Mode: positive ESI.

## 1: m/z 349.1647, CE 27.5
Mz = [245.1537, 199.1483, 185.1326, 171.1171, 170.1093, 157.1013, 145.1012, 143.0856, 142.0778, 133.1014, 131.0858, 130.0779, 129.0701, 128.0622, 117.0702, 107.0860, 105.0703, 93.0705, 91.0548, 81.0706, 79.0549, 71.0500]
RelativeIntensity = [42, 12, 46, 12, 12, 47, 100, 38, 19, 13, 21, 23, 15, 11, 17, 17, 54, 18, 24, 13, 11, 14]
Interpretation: Ion formula probably C19H25O6+. Estimated probability 0.51.
Peaks:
- m/z 245.1537 C16H21O2+
- m/z 199.1483 C15H19+
- m/z 185.1326 C14H17+
- m/z 171.1171 C13H15+
- m/z 170.1093 C13H14+•
- m/z 157.1013 C12H13+
- m/z 145.1012 C11H13+
- m/z 143.0856 C11H11+
- m/z 142.0778 C11H10+•
- m/z 133.1014 C10H13+
- m/z 131.0858 C10H11+
- m/z 130.0779 C10H10+•
- m/z 129.0701 C10H9+
- m/z 128.0622 C10H8+•
- m/z 117.0702 C9H9+
- m/z 107.0860 C8H11+
- m/z 105.0703 C8H9+
- m/z 93.0705 C7H9+
- m/z 91.0548 C7H7+
- m/z 81.0706 C6H9+
- m/z 79.0549 C6H7+
- m/z 71.0500 C4H7O+

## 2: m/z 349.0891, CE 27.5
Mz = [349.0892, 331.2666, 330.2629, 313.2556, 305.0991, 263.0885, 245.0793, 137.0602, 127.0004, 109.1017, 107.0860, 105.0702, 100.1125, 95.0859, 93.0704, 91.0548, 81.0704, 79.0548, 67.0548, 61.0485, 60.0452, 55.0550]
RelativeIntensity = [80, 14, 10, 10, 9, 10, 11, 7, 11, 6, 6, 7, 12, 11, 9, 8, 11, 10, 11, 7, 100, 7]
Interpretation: Ion formula probably C15H18NaO8+.

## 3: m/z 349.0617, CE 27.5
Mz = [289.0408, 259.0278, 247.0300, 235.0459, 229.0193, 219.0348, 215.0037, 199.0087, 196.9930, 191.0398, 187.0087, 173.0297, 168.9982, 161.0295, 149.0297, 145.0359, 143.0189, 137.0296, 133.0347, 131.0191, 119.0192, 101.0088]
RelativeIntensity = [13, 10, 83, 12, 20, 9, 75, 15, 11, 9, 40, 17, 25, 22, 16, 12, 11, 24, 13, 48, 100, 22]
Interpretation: Mass differences fit C2H4O2 to 289.0408, C6H10O5 to 187.0087, C6H8O6 to 173.0297, C6H12O6 to 168.9982. No confident formula. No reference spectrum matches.

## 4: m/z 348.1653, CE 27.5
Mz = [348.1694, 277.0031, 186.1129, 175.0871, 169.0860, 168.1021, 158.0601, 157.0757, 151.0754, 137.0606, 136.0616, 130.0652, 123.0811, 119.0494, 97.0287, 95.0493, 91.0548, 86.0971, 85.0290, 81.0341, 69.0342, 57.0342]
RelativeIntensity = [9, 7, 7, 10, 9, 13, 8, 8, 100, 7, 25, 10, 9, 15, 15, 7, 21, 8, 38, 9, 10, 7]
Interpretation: Ion C15H26NO8+, likely [M+NH4]+ of C15H22O8; structure open. Estimated probability 0.78.
Possible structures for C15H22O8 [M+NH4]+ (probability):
- COc1cc(CCO)ccc1OC1OC(CO)C(O)C(O)C1O 8%
- COc1cc(CCOC2OC(CO)C(O)C(O)C2O)ccc1O 4%
- other 88%
Peaks:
- m/z 348.1694 C15H26NO8+ precursor
- m/z 186.1129 C9H16NO3+
- m/z 169.0860 C9H13O3+
- m/z 168.1021 C9H14NO2+
- m/z 158.0601 C10H8NO+
- m/z 151.0754 C9H11O2+
- m/z 137.0606 C8H9O2+
- m/z 123.0811 C8H11O+
- m/z 119.0494 C8H7O+
- m/z 97.0287 C5H5O2+
- m/z 95.0493 C6H7O+
- m/z 91.0548 C7H7+
- m/z 85.0290 C4H5O2+
- m/z 81.0341 C5H5O+
- m/z 69.0342 C4H5O+
- m/z 57.0342 C3H5O+

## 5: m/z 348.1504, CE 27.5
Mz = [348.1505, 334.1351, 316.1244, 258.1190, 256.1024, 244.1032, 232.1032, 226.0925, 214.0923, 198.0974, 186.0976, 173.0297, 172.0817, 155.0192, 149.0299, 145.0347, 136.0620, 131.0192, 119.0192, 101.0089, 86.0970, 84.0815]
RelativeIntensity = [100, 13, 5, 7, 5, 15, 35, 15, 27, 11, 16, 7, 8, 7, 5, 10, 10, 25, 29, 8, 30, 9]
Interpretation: Mass differences fit CH4O to 316.1244, C6H10O5 to 186.0976. Small ions: 136.0620 C5H6N5+. Possible markers: 136.0620 (protonated adenine). No confident formula. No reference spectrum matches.

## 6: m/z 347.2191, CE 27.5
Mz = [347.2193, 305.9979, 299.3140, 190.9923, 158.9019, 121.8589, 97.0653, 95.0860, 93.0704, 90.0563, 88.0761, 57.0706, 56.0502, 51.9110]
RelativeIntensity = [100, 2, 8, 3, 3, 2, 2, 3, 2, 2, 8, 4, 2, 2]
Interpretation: Small ions: 97.0653 C6H9O+, 95.0860 C7H11+, 93.0704 C7H9+, 88.0761 C4H10NO+. No confident formula. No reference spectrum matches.

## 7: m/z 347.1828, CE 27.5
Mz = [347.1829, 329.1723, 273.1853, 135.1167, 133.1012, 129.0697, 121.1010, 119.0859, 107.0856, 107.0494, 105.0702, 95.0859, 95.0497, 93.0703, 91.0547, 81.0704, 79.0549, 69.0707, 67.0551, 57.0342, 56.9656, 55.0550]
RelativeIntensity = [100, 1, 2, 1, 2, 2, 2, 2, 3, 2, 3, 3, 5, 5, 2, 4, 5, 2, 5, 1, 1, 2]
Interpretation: Ion formula probably C18H28NaO5+. Estimated probability 0.59.
Peaks:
- m/z 347.1829 C18H28NaO5+ precursor
- m/z 329.1723 C18H26NaO4+ (H2O lost)
- m/z 273.1853 C18H25O2+ (H3NaO3 lost)
- m/z 135.1167 C10H15+
- m/z 133.1012 C10H13+
- m/z 129.0697 C10H9+
- m/z 121.1010 C9H13+
- m/z 119.0859 C9H11+
- m/z 107.0856 C8H11+
- m/z 107.0494 C7H7O+
- m/z 105.0702 C8H9+
- m/z 95.0859 C7H11+
- m/z 95.0497 C6H7O+
- m/z 93.0703 C7H9+
- m/z 91.0547 C7H7+
- m/z 81.0704 C6H9+
- m/z 79.0549 C6H7+
- m/z 69.0707 C5H9+
- m/z 67.0551 C5H7+
- m/z 57.0342 C3H5O+
- m/z 55.0550 C4H7+

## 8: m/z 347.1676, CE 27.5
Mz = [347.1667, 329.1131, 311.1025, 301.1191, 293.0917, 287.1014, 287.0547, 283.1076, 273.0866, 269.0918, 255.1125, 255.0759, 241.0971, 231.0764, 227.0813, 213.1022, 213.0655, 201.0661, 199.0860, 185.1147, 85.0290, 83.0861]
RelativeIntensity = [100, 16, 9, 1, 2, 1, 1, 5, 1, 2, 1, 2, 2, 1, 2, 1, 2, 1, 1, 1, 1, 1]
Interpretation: Probably not a sample metabolite as such: calcium adduct ion, CaC14H31N2O3S+. Estimated probability 0.51.

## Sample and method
Source given for the study: Indigofera bungeana
Instrument: Q Exactive
Data set: Reference metabolome of Indigofera bungeana, several tissues, redundant spectra removed
